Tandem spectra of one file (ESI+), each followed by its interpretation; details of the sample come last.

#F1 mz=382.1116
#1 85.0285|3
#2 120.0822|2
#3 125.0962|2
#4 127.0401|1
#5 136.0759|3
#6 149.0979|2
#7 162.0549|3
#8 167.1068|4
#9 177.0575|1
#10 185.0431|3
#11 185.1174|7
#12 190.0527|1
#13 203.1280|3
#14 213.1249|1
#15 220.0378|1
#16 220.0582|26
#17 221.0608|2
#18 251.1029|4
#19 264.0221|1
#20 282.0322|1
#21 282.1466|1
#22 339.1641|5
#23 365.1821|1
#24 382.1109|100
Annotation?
Losses from the precursor: C6H10O5 to 220.0582. By mass alone: 85.0285 C4H5O2+. Eluted at 1.5 min.

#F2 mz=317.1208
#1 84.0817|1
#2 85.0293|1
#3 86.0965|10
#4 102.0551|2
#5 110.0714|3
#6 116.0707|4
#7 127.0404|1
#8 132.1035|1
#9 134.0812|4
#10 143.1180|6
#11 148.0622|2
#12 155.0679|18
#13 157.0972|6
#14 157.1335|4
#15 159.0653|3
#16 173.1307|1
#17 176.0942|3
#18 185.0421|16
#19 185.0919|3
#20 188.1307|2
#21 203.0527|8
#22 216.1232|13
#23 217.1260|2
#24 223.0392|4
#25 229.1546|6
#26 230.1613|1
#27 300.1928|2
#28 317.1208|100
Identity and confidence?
Losses from the precursor: C6H10O5 to 155.0679. By mass alone: 134.0812 C5H12NO3+, 116.0707 C5H10NO2+, 102.0551 C4H8NO2+, 86.0965 C5H12N+, 85.0293 C4H5O2+, 84.0817 C5H10N+. Commonly read as 86.0965 (leucine or isoleucine immonium), though other structures fit. Eluted at 1.5 min.

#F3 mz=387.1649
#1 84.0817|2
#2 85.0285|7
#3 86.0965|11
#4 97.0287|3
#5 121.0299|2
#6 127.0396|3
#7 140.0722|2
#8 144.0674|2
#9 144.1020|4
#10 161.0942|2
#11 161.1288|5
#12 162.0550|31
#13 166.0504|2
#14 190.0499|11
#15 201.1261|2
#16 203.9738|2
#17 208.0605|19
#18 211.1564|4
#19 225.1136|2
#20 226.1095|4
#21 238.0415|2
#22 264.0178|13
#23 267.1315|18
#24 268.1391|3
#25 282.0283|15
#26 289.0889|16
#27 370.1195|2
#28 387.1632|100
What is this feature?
By mass alone: 127.0396 C6H7O3+, 97.0287 C5H5O2+, 86.0965 C5H12N+, 85.0285 C4H5O2+, 84.0817 C5H10N+. Commonly read as 86.0965 (leucine or isoleucine immonium), though other structures fit. Eluted at 1.5 min.

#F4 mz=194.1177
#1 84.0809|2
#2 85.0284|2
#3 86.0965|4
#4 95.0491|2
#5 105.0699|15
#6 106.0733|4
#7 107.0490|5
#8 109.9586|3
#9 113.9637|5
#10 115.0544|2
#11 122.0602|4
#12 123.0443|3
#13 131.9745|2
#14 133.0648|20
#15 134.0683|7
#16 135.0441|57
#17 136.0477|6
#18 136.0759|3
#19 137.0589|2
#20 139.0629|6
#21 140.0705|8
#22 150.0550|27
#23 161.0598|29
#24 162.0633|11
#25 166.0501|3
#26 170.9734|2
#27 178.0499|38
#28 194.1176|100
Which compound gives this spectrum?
Tentative composition C11H16NO2+. Eluted at 1.5 min.
Chance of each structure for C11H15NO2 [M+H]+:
  3,4-Methylenedioxy-N-methylamphetamine (MDMA), CNC(C)Cc1ccc2c(c1)OCO2: 0.13
  other: 0.87
Peak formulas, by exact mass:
  m/z 86.0965 C5H12N+
  m/z 95.0491 C6H7O+ (C5H9NO lost)
  m/z 105.0699 C8H9+ (C3H7NO2 lost)
  m/z 107.0490 C7H7O+ (C4H9NO lost)
  m/z 122.0602 C7H8NO+ (C4H8O lost)
  m/z 123.0443 C7H7O2+ (C4H9N lost)
  m/z 133.0648 C9H9O+ (C2H7NO lost)
  m/z 135.0441 C8H7O2+ (C3H9N lost)
  m/z 136.0759 C8H10NO+ (C3H6O lost)
  m/z 139.0629 C7H9NO2+•
  m/z 140.0705 C7H10NO2+ (C4H6 lost)
  m/z 150.0550 C8H8NO2+ (C3H8 lost)
  m/z 194.1176 C11H16NO2+ precursor

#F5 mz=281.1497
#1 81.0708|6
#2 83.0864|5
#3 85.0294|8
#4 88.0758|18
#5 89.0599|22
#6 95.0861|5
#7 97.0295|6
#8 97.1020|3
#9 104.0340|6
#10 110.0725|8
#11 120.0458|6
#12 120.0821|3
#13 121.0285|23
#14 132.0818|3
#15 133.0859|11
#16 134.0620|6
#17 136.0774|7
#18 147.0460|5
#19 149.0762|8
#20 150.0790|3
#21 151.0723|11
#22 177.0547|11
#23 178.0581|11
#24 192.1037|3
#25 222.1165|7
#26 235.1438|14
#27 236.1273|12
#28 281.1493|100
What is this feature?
Tentative composition C14H21N2O4+. Eluted at 1.5 min.
Peak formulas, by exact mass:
  m/z 81.0708 C6H9+
  m/z 83.0864 C6H11+
  m/z 88.0758 C4H10NO+
  m/z 95.0861 C7H11+
  m/z 97.1020 C7H13+
  m/z 104.0340 C3H6NO3+
  m/z 121.0285 C7H5O2+
  m/z 151.0723 C4H11N2O4+
  m/z 177.0547 C10H9O3+
  m/z 235.1438 C13H19N2O2+ (CH2O2 lost)
  m/z 236.1273 C13H18NO3+ (CH3NO lost)
  m/z 281.1493 C14H21N2O4+ precursor

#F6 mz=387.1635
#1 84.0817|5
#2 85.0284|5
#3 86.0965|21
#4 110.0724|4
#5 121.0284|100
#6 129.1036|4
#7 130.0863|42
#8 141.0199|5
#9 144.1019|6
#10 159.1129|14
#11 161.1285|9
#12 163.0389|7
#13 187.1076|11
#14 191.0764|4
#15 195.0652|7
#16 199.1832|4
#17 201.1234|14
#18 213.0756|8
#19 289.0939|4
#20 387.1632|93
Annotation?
Candidate ion formulas, none certain: C12H28N4O8P+ (88% of fragment height). By mass alone: 86.0965 C5H12N+, 85.0284 C4H5O2+. Commonly read as 86.0965 (leucine or isoleucine immonium), though other structures fit. Eluted at 1.6 min.

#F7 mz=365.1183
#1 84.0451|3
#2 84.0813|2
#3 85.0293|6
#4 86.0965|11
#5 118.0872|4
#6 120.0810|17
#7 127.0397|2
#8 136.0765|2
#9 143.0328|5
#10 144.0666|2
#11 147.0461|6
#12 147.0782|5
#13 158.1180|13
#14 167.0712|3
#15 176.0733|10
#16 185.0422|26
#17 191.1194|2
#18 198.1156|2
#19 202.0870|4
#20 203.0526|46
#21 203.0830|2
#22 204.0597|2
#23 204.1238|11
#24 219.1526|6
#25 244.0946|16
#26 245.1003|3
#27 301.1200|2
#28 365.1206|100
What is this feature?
By mass alone: 167.0712 C9H11O3+, 158.1180 C8H16NO2+, 120.0810 C8H10N+, 118.0872 C5H12NO2+, 86.0965 C5H12N+, 85.0293 C4H5O2+, 84.0451 C4H6NO+. Commonly read as 120.0810 (phenylalanine immonium), 86.0965 (leucine or isoleucine immonium), though other structures fit. Eluted at 1.6 min.

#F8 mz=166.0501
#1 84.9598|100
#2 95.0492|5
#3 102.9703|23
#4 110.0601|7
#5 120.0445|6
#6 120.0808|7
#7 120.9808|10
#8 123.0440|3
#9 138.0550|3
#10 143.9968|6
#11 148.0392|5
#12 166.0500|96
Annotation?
Likely calcium adduct ion: CaC2H12N3O3+. Eluted at 1.6 min.

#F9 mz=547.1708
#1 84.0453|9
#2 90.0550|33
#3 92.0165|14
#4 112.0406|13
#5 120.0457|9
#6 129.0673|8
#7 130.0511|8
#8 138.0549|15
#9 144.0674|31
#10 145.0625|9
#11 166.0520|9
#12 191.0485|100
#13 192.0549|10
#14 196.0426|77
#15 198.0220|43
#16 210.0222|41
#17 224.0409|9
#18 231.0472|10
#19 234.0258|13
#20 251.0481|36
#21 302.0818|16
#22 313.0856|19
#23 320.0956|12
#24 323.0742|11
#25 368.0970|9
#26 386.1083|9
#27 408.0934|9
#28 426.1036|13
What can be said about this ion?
Tentative composition C21H31N4O11S+. Eluted at 1.6 min.
Peak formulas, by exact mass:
  m/z 84.0453 C4H6NO+
  m/z 90.0550 C3H8NO2+
  m/z 92.0165 C2H6NOS+
  m/z 138.0549 C7H8NO2+
  m/z 144.0674 C9H8N2+•
  m/z 196.0426 C9H10NO2S+
  m/z 198.0220 C8H8NO3S+
  m/z 210.0222 C9H8NO3S+
  m/z 224.0409 C6H10NO8+
  m/z 234.0258 C7H8NO8+
  m/z 313.0856 C13H17N2O5S+
  m/z 386.1083 C16H20NO10+
  m/z 426.1036 C18H20NO11+

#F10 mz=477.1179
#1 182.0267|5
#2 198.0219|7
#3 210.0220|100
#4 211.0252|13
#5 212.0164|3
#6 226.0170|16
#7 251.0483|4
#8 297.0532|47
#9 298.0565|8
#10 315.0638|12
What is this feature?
C18H25N2O11S+; most likely C18H24N2O11S as [M+H]+. No structure assigned. Eluted at 1.6 min.
Peak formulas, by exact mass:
  m/z 182.0267 C8H8NO2S+
  m/z 198.0219 C8H8NO3S+
  m/z 210.0220 C9H8NO3S+
  m/z 226.0170 C9H8NO4S+
  m/z 297.0532 C12H13N2O5S+
  m/z 315.0638 C12H15N2O6S+

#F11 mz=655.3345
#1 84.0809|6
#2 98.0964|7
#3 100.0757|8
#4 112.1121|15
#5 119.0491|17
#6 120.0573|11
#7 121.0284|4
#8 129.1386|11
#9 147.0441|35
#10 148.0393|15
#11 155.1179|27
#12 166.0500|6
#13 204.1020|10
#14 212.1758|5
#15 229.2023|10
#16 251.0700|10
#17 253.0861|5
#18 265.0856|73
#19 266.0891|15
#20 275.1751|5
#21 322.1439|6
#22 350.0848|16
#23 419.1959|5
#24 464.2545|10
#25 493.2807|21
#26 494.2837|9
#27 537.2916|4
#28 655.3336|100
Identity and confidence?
C34H47N4O9+; most likely C34H46N4O9 as [M+H]+. No structure assigned. Eluted at 1.6 min.
Peak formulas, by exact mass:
  m/z 84.0809 C5H10N+
  m/z 98.0964 C6H12N+
  m/z 100.0757 C5H10NO+
  m/z 112.1121 C7H14N+
  m/z 119.0491 C8H7O+
  m/z 120.0573 C8H8O+•
  m/z 121.0284 C7H5O2+
  m/z 129.1386 C7H17N2+
  m/z 147.0441 C9H7O2+
  m/z 148.0393 C8H6NO2+
  m/z 155.1179 C8H15N2O+
  m/z 166.0500 C8H8NO3+
  m/z 204.1020 C12H14NO2+
  m/z 212.1758 C11H22N3O+
  m/z 229.2023 C11H25N4O+
  m/z 251.0700 C16H11O3+
  m/z 253.0861 C16H13O3+
  m/z 265.0856 C17H13O3+
  m/z 275.1751 C16H23N2O2+
  m/z 322.1439 C20H20NO3+
  m/z 419.1959 C25H27N2O4+
  m/z 464.2545 C27H34N3O4+
  m/z 493.2807 C28H37N4O4+
  m/z 537.2916 C26H41N4O8+
  m/z 655.3336 C34H47N4O9+ precursor

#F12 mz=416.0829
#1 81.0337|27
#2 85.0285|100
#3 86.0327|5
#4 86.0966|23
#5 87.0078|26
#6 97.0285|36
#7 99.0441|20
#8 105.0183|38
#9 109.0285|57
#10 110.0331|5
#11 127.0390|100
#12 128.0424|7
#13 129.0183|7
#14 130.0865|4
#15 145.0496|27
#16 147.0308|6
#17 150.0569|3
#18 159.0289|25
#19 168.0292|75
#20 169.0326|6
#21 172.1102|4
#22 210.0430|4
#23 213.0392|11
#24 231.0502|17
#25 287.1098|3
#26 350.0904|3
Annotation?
C16H18NO12+; most likely C16H17NO12 as [M+H]+. No structure assigned. Eluted at 1.7 min.
Peak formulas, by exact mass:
  m/z 81.0337 C5H5O+
  m/z 85.0285 C4H5O2+
  m/z 86.0966 C5H12N+
  m/z 87.0078 C3H3O3+
  m/z 97.0285 C5H5O2+
  m/z 99.0441 C5H7O2+
  m/z 105.0183 C3H5O4+
  m/z 109.0285 C6H5O2+
  m/z 127.0390 C6H7O3+
  m/z 129.0183 C5H5O4+
  m/z 130.0865 C6H12NO2+
  m/z 145.0496 C6H9O4+
  m/z 159.0289 C6H7O5+
  m/z 168.0292 C7H6NO4+
  m/z 213.0392 C9H9O6+
  m/z 231.0502 C9H11O7+

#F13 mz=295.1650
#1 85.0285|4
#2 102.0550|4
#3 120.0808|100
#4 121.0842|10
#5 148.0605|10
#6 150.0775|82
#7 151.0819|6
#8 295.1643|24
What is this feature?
Likely H-Tyr-Leu-OH, CC(C)CC(NC(=O)C(N)Cc1ccc(O)cc1)C(=O)O or a close isomer (C15H22N2O4, [M+H]+). Class: Carboxylic acids and derivatives. This scan alone may not settle the call. Eluted at 1.7 min.
Peak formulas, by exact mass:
  m/z 102.0550 C4H8NO2+
  m/z 120.0808 C8H10N+
  m/z 148.0605 C5H10NO4+
  m/z 295.1643 C15H23N2O4+ precursor

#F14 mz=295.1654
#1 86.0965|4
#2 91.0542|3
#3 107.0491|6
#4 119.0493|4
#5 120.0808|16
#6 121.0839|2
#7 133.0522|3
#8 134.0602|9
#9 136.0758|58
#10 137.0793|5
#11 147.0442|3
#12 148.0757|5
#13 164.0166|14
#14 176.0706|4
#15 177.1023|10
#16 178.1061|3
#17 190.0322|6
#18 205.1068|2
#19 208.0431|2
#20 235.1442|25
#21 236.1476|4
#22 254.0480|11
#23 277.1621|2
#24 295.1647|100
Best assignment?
C15H23N2O4+; most likely C15H22N2O4 as [M+H]+. No structure assigned. Eluted at 1.8 min.
Chance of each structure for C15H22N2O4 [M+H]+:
  2-(6-aminohexanoylamino)-3-(4-hydroxyphenyl)propanoic acid, NCCCCCC(=O)NC(Cc1ccc(O)cc1)C(=O)O: 0.07
  H-Tyr-Leu-OH, CC(C)CC(NC(=O)C(N)Cc1ccc(O)cc1)C(=O)O: 0.03
  other: 0.90
Peak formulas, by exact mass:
  m/z 86.0965 C5H12N+
  m/z 91.0542 C7H7+
  m/z 107.0491 C7H7O+
  m/z 119.0493 C8H7O+
  m/z 120.0808 C8H10N+
  m/z 134.0602 C8H8NO+
  m/z 136.0758 C8H10NO+
  m/z 147.0442 C9H7O2+
  m/z 148.0757 C9H10NO+
  m/z 176.0706 C10H10NO2+
  m/z 177.1023 C10H13N2O+
  m/z 235.1442 C13H19N2O2+ (C2H4O2 lost)
  m/z 295.1647 C15H23N2O4+ precursor

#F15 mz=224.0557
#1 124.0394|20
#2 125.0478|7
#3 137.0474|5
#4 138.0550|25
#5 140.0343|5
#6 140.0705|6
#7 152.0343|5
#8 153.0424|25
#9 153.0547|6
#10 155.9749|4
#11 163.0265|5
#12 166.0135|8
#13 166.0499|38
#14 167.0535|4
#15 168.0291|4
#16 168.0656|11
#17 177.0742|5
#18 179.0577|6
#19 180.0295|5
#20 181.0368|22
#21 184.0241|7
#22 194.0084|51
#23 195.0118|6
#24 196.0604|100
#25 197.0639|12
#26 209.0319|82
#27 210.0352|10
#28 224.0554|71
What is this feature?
C10H10NO5+; most likely C10H9NO5 as [M+H]+. No structure assigned. Eluted at 1.8 min.
Peak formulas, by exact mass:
  m/z 124.0394 C6H6NO2+
  m/z 138.0550 C7H8NO2+ (C3H2O3 lost)
  m/z 140.0343 C6H6NO3+ (C4H4O2 lost)
  m/z 140.0705 C7H10NO2+ (C3O3 lost)
  m/z 152.0343 C7H6NO3+ (C3H4O2 lost)
  m/z 153.0424 C7H7NO3+•
  m/z 153.0547 C8H9O3+ (C2HNO2 lost)
  m/z 166.0135 C7H4NO4+ (C3H6O lost)
  m/z 166.0499 C8H8NO3+ (C2H2O2 lost)
  m/z 168.0291 C7H6NO4+ (C3H4O lost)
  m/z 168.0656 C8H10NO3+ (C2O2 lost)
  m/z 180.0295 C8H6NO4+ (C2H4O lost)
  m/z 181.0368 C8H7NO4+•
  m/z 184.0241 C7H6NO5+ (C3H4 lost)
  m/z 196.0604 C9H10NO4+ (CO lost)
  m/z 209.0319 C9H7NO5+•
  m/z 224.0554 C10H10NO5+ precursor

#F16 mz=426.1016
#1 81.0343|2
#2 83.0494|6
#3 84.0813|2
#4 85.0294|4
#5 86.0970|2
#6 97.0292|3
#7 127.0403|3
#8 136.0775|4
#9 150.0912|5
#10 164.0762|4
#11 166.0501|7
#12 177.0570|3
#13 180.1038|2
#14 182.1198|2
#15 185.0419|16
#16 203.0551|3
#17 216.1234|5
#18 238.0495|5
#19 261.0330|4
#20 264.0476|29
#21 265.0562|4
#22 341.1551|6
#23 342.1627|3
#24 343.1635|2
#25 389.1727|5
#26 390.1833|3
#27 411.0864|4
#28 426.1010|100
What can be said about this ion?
C16H21NNaO11+; most likely C16H21NO11 as [M+Na]+. No structure assigned. Eluted at 1.8 min.
Peak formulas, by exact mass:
  m/z 81.0343 C5H5O+
  m/z 83.0494 C5H7O+
  m/z 84.0813 C5H10N+
  m/z 86.0970 C5H12N+
  m/z 97.0292 C5H5O2+
  m/z 150.0912 C9H12NO+
  m/z 166.0501 C8H8NO3+
  m/z 177.0570 C13H7N+•
  m/z 185.0419 C6H10NaO5+
  m/z 203.0551 C8H11O6+
  m/z 216.1234 C10H18NO4+
  m/z 238.0495 C14H8NO3+
  m/z 264.0476 C10H11NNaO6+
  m/z 265.0562 C9H13O9+
  m/z 426.1010 C16H21NNaO11+ precursor

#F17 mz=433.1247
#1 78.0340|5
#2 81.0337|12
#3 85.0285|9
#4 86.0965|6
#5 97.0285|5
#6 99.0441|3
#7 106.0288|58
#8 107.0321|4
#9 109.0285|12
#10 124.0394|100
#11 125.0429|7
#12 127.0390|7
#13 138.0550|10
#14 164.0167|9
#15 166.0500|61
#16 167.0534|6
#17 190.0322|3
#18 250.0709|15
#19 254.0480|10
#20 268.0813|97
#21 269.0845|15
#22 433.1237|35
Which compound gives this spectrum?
Tentative composition C20H21N2O9+. This ion alone may not settle the call. Eluted at 1.8 min.
Peak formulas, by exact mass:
  m/z 78.0340 C5H4N+
  m/z 81.0337 C5H5O+
  m/z 85.0285 C4H5O2+
  m/z 86.0965 C5H12N+
  m/z 97.0285 C5H5O2+
  m/z 106.0288 C6H4NO+
  m/z 109.0285 C6H5O2+
  m/z 124.0394 C6H6NO2+
  m/z 127.0390 C6H7O3+
  m/z 138.0550 C7H8NO2+
  m/z 166.0500 C8H8NO3+
  m/z 250.0709 C12H12NO5+
  m/z 268.0813 C12H14NO6+
  m/z 433.1237 C20H21N2O9+ precursor

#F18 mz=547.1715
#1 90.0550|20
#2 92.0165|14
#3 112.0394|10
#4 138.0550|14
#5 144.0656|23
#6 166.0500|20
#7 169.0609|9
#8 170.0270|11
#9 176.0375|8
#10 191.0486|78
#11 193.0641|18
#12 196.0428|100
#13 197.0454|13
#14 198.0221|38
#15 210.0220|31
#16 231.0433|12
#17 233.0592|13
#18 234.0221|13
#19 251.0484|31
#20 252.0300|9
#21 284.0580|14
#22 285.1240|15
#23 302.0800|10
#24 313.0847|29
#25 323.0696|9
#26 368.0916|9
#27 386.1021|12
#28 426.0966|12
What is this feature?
Tentative composition C21H31N4O11S+. Eluted at 1.8 min.
Peak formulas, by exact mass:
  m/z 90.0550 C3H8NO2+
  m/z 92.0165 C2H6NOS+
  m/z 112.0394 C5H6NO2+
  m/z 138.0550 C7H8NO2+
  m/z 144.0656 C6H10NO3+
  m/z 166.0500 C8H8NO3+
  m/z 169.0609 C7H9N2O3+
  m/z 170.0270 C7H8NO2S+
  m/z 176.0375 C6H10NO3S+
  m/z 196.0428 C9H10NO2S+
  m/z 198.0221 C8H8NO3S+
  m/z 210.0220 C9H8NO3S+
  m/z 234.0221 C11H8NO3S+
  m/z 284.0580 C12H14NO5S+
  m/z 313.0847 C13H17N2O5S+
  m/z 323.0696 C14H15N2O5S+
  m/z 386.1021 C15H20N3O7S+
  m/z 426.0966 C17H20N3O8S+

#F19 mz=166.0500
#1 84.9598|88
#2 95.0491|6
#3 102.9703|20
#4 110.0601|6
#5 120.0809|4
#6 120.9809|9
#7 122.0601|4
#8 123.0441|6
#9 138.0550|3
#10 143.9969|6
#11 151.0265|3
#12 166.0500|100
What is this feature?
Composition C8H8NO3+; not identified further. May be an in-source fragment. Some main peaks are unassigned, so the spectrum may be mixed. Eluted at 1.8 min.

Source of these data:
Organism: Zea mays
Acquired on: Q-Exactive
Preparation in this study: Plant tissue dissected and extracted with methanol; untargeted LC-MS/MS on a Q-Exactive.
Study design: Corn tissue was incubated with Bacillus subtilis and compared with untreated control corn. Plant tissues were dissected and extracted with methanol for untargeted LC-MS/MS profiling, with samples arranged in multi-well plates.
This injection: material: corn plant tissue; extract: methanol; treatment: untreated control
Data set: Corn-Bacillus Interaction V
MassIVE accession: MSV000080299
